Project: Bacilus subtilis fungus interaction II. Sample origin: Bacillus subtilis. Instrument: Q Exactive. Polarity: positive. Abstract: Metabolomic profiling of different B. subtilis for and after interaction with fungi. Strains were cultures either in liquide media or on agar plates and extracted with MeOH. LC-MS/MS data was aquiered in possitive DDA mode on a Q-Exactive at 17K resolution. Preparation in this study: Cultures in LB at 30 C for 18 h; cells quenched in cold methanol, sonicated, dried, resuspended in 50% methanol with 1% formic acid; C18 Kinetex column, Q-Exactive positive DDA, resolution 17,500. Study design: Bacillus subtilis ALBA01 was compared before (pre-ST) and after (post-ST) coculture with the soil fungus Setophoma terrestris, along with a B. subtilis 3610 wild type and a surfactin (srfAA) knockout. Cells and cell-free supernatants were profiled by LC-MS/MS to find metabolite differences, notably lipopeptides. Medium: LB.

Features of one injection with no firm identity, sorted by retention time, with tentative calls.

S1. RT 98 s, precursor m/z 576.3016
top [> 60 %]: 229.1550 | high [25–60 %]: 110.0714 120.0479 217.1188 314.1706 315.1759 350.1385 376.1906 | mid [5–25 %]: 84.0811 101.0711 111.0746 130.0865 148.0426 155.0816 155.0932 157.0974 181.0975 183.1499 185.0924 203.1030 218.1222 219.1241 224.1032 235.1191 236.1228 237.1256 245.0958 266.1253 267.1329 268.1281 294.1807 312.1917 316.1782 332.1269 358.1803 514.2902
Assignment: Small ions: 157.0974 C7H13N2O2+, 155.0816 C7H11N2O2+, 130.0865 C6H12NO2+, 110.0714 C5H8N3+, 101.0711 C4H9N2O+, 84.0811 C5H10N+.

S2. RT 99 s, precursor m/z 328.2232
top [> 60 %]: 86.0966 [C5H12N+] 116.0707 [C5H10NO2+] 185.1652 [C10H21N2O+] | mid [5–25 %]: 84.0810 [C5H10N+] 120.0808 [C8H10N+] 163.0424 213.1601 [C11H21N2O2+] 215.1399 [C10H19N2O3+] | low [≤ 5 %]: 110.0715 129.1020 130.0500 166.0869 213.1071 282.1144 310.1090
Assignment: Tentatively Leu-Val-Pro, CC(C)CC(N)C(=O)NC(C(=O)N1CCCC1C(=O)O)C(C)C or a related isomer (C16H29N3O4, [M+H]+). Class: Carboxylic acids and derivatives. Estimated probability 0.52.
Possible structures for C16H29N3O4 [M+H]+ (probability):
10% Ile-Val-Pro, CCC(C)C(N)C(=O)NC(C(=O)N1CCCC1C(=O)O)C(C)C
8% Val-Ile-Pro, CCC(C)C(NC(=O)C(N)C(C)C)C(=O)N1CCCC1C(=O)O
6% Leu-Val-Pro, CC(C)CC(N)C(=O)NC(C(=O)N1CCCC1C(=O)O)C(C)C
4% Val-Leu-Pro, CC(C)CC(NC(=O)C(N)C(C)C)C(=O)N1CCCC1C(=O)O
72% other

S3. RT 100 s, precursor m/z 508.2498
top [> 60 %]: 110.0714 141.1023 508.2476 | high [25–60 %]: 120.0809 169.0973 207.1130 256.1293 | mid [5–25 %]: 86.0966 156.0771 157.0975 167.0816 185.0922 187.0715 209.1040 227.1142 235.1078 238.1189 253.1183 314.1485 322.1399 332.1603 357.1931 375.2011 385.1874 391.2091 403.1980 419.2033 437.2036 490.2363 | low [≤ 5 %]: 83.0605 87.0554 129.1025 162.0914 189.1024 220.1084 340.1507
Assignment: Small ions: 169.0973 C8H13N2O2+, 167.0816 C8H11N2O2+, 157.0975 C7H13N2O2+, 156.0771 C6H10N3O2+, 141.1023 C7H13N2O+, 120.0809 C8H10N+, 110.0714 C5H8N3+, 86.0966 C5H12N+.

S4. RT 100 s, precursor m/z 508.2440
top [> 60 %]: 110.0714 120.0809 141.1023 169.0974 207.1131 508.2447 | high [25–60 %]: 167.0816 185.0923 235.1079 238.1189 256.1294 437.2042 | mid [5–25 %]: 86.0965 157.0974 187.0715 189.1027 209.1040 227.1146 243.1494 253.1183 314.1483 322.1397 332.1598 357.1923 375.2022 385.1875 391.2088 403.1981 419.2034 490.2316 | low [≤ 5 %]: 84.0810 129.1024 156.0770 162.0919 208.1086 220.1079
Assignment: Small ions: 169.0974 C8H13N2O2+, 167.0816 C8H11N2O2+, 157.0974 C7H13N2O2+, 141.1023 C7H13N2O+, 129.1024 C6H13N2O+, 120.0809 C8H10N+, 110.0714 C5H8N3+, 86.0965 C5H12N+.

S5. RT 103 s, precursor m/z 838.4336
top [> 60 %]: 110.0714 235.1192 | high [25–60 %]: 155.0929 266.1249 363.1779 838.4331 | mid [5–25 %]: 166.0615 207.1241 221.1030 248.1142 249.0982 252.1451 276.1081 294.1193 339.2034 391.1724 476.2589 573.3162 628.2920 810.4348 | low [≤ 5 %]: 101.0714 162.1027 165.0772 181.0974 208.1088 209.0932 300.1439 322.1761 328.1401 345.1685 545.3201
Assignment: Small ions: 155.0929 C6H11N4O+, 110.0714 C5H8N3+.

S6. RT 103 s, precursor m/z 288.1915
top [> 60 %]: 86.0965 [C5H12N+] | mid [5–25 %]: 118.0863 [C5H12NO2+] 129.1022 [C6H13N2O+] 171.1129 [C8H15N2O2+] 175.1076 [C7H15N2O3+] | low [≤ 5 %]: 143.1179 [C7H15N2O+]
Assignment: Tentatively Ile-Gly-Val, CCC(C)C(N)C(=O)NCC(=O)NC(C(=O)O)C(C)C or a related isomer (C13H25N3O4, [M+H]+). Class: Polypeptides. Estimated probability 0.57.
Possible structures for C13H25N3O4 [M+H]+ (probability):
57% Ile-Gly-Val, CCC(C)C(N)C(=O)NCC(=O)NC(C(=O)O)C(C)C
6% Leu-Gly-Val, CC(C)CC(N)C(=O)NCC(=O)NC(C(=O)O)C(C)C
37% other

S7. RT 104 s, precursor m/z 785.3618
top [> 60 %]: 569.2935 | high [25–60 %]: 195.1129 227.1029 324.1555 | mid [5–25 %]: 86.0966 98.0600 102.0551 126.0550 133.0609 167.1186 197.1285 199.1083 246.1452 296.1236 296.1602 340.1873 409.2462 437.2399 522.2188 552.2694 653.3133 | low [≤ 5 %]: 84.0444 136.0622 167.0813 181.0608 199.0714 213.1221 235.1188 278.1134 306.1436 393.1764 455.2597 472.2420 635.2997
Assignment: Small ions: 167.1186 C9H15N2O+, 126.0550 C6H8NO2+, 102.0551 C4H8NO2+, 86.0966 C5H12N+.

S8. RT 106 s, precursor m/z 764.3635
top [> 60 %]: 217.1339 [C13H17N2O+] 244.1657 [C11H22N3O3+] 764.3655 [C35H54N7O10S+ precursor] | high [25–60 %]: 84.0809 [C5H10N+] 129.1023 [C6H13N2O+] 147.1126 [C6H15N2O2+] 167.0819 [C8H11N2O2+] 196.0606 259.0753 277.0851 700.3664 [C34H50N7O9+] | mid [5–25 %]: 102.0548 [C4H8NO2+] 110.0711 [C5H8N3+] 120.0810 [C8H10N+] 121.0147 [C4HN4O+] 130.0854 171.0757 [C7H11N2O3+] 185.0925 [C8H13N2O3+] 195.0767 [C9H11N2O3+] 213.0870 [C9H13N2O4+] 226.1547 [C11H20N3O2+] 244.8916 245.1287 [C14H17N2O2+] 264.1386 310.1396 [C14H20N3O5+] 349.4141 377.3306 [C19H45N4OS+] 488.2846 613.6392 712.6061 746.3591
Assignment: Ion C35H54N7O10S+, likely [M+H]+ of C35H53N7O10S; structure open. Estimated probability 0.75.

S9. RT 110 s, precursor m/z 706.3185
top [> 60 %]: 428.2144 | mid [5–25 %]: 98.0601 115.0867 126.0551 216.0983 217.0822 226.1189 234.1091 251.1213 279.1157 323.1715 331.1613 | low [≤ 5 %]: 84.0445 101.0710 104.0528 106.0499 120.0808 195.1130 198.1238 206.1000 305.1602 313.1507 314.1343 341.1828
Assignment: Small ions: 126.0551 C6H8NO2+, 115.0867 C5H11N2O+, 98.0601 C5H8NO+.

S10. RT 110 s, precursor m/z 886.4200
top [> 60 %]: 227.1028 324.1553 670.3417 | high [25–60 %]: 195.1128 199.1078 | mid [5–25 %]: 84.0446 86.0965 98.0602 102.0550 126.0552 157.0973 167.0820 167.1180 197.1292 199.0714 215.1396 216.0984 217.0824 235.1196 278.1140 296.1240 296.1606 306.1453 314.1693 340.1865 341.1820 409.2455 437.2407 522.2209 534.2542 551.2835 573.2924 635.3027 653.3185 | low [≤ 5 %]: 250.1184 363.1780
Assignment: Small ions: 167.1180 C9H15N2O+, 167.0820 C8H11N2O2+, 157.0973 C7H13N2O2+, 126.0552 C6H8NO2+, 102.0550 C4H8NO2+, 98.0602 C5H8NO+, 86.0965 C5H12N+, 84.0446 C4H6NO+.

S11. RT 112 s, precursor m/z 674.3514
top [> 60 %]: 244.1292 | high [25–60 %]: 147.0765 [C5H11N2O3+] | mid [5–25 %]: 227.1029 233.1286 [C13H17N2O2+] 261.1233 [C14H17N2O3+] 504.2456 | low [≤ 5 %]: 130.0500 [C5H8NO3+] 136.0757 143.1180 171.1128 268.1653 407.1926
Assignment: Ion C30H49N7NaO9+, likely [M+Na]+ of C30H49N7O9; structure open. Class: Polypeptides. Another ion of the same compound would help confirm this. Estimated probability 0.88.

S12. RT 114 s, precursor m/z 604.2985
top [> 60 %]: 136.0758 [C8H10NO+] 169.1337 [C9H17N2O+] 197.1286 [C10H17N2O2+] 227.1030 [C10H15N2O4+] 233.1286 [C13H17N2O2+] 261.1234 [C14H17N2O3+] 326.1710 [C15H24N3O5+] 489.2348 [C24H33N4O7+] 604.2987 [C29H42N5O9+ precursor] | high [25–60 %]: 116.0707 [C5H10NO2+] 360.1922 [C19H26N3O4+] | mid [5–25 %]: 98.0601 [C5H8NO+] 201.1237 [C9H17N2O3+] 209.0925 [C10H13N2O3+] 229.1186 [C10H17N2O4+] 245.1129 [C10H17N2O5+] 293.1134 [C14H17N2O5+] 314.1856 [C18H24N3O2+] 342.1816 [C19H24N3O3+] 441.2343 [C20H33N4O7+] 461.2399 [C23H33N4O6+] | low [≤ 5 %]: 84.0445 [C4H6NO+] 91.0544 102.0549 126.0550 [C6H8NO2+] 147.0768 181.0974 [C9H13N2O2+] 183.1494 [C10H19N2O+] 217.1344 265.1182 [C13H17N2O4+] 291.1331 298.1755 308.1600 344.1842 390.1669 507.2474
Assignment: [M+H]+ of C29H41N5O9; probably beta-casochemotide-1, CC(C)C(NC(=O)C1CCCN1C(=O)C(N)Cc1ccc(O)cc1)C(=O)NC(CCC(=O)O)C(=O)N1CCCC1C(=O)O or a near isomer. Class: Polypeptides. Estimated probability 0.79.
Possible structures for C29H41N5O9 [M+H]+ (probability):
79% beta-casochemotide-1, CC(C)C(NC(=O)C1CCCN1C(=O)C(N)Cc1ccc(O)cc1)C(=O)NC(CCC(=O)O)C(=O)N1CCCC1C(=O)O
21% other

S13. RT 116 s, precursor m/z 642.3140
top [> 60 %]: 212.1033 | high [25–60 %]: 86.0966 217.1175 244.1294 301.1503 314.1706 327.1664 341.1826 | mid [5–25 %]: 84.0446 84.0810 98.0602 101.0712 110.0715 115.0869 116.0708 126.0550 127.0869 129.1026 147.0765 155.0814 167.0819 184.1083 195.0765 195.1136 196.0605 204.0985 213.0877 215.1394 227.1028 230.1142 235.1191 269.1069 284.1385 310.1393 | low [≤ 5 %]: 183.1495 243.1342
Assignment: Small ions: 167.0819 C8H11N2O2+, 147.0765 C5H11N2O3+, 129.1026 C6H13N2O+, 127.0869 C6H11N2O+, 126.0550 C6H8NO2+, 116.0708 C5H10NO2+, 115.0869 C5H11N2O+, 110.0715 C5H8N3+, 101.0712 C4H9N2O+, 98.0602 C5H8NO+, 86.0966 C5H12N+, 84.0810 C5H10N+, 84.0446 C4H6NO+.

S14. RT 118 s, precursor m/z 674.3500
top [> 60 %]: 244.1293 [C10H18N3O4+] | high [25–60 %]: 147.0767 [C5H11N2O3+] 674.3506 [C32H48N7O9+ precursor] | mid [5–25 %]: 86.0964 [C5H12N+] 115.0866 [C5H11N2O+] 120.0809 [C8H10N+] 130.0502 [C5H8NO3+] 217.1341 [C13H17N2O+] 226.1189 [C10H16N3O3+] 227.1033 233.1285 [C13H17N2O2+] 245.1295 [C14H17N2O2+] 261.1231 [C14H17N2O3+] 330.2016 332.1448 430.2315 504.2438 527.2838 [C23H39N6O8+] 656.3382 [C32H46N7O8+] 657.3190 | low [≤ 5 %]: 84.0446 [C4H6NO+] 84.0810 [C5H10N+] 98.0602 [C5H8NO+] 101.0712 110.0714 126.0549 [C6H8NO2+] 129.1024 136.0758 143.1177 185.0921 198.1235 199.1084 235.0929 [C8H15N2O6+] 315.1659 612.3506
Assignment: Tentatively CC(N)C(=O)NC(C(=O)N1CCCC1C(=O)NC(Cc1ccc(O)cc1)C(=O)N1CCCC1C(=O)NC(CCC(N)=O)C(=O)O)C(C)C or a related isomer (C32H47N7O9, [M+H]+). Estimated probability 0.50.

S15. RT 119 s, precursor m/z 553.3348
top [> 60 %]: 244.1293 [C10H18N3O4+] | high [25–60 %]: 147.0765 [C5H11N2O3+] | mid [5–25 %]: 130.0500 [C5H8NO3+] 183.1494 [C10H19N2O+] 211.1443 [C11H19N2O2+] 227.1029 [C10H15N2O4+] 553.3350 [C26H45N6O7+ precursor] | low [≤ 5 %]: 86.0966 [C5H12N+] 169.1335 197.1288 310.2115 343.1983
Assignment: Tentatively CC(C)CC(N)C(=O)N1CCCC1C(=O)NC(C(=O)N1CCCC1C(=O)NC(CCC(N)=O)C(=O)O)C(C)C or a related isomer (C26H44N6O7, [M+H]+). Estimated probability 0.54.
Possible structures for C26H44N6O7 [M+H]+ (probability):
54% CC(C)CC(N)C(=O)N1CCCC1C(=O)NC(C(=O)N1CCCC1C(=O)NC(CCC(N)=O)C(=O)O)C(C)C
7% CCC(C)C(N)C(=O)N1CCCC1C(=O)NC(C(=O)N1CCCC1C(=O)NC(CCC(N)=O)C(=O)O)C(C)C (in silico)
39% other

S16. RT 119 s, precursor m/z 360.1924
top [> 60 %]: 217.1339 [C13H17N2O+] | high [25–60 %]: 116.0707 [C5H10NO2+] 229.1548 [C11H21N2O3+] 245.1286 [C14H17N2O2+] | mid [5–25 %]: 104.0529 120.0808 [C8H10N+] 201.1056 263.1388 [C14H19N2O3+] 360.1941 [C19H26N3O4+ precursor] | low [≤ 5 %]: 86.0966 [C5H12N+] 181.0970 183.1492 229.1022 247.1092
Assignment: [M+H]+ of C19H25N3O4; probably Pro-Phe-Pro, O=C(NC(Cc1ccccc1)C(=O)N1CCCC1C(=O)O)C1CCCN1 or a near isomer. Class: Polypeptides. Estimated probability 0.75.
Possible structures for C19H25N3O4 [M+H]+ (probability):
75% Pro-Phe-Pro, O=C(NC(Cc1ccccc1)C(=O)N1CCCC1C(=O)O)C1CCCN1
8% Phe-Pro-Pro, NC(Cc1ccccc1)C(=O)N1CCCC1C(=O)N1CCCC1C(=O)O
17% other
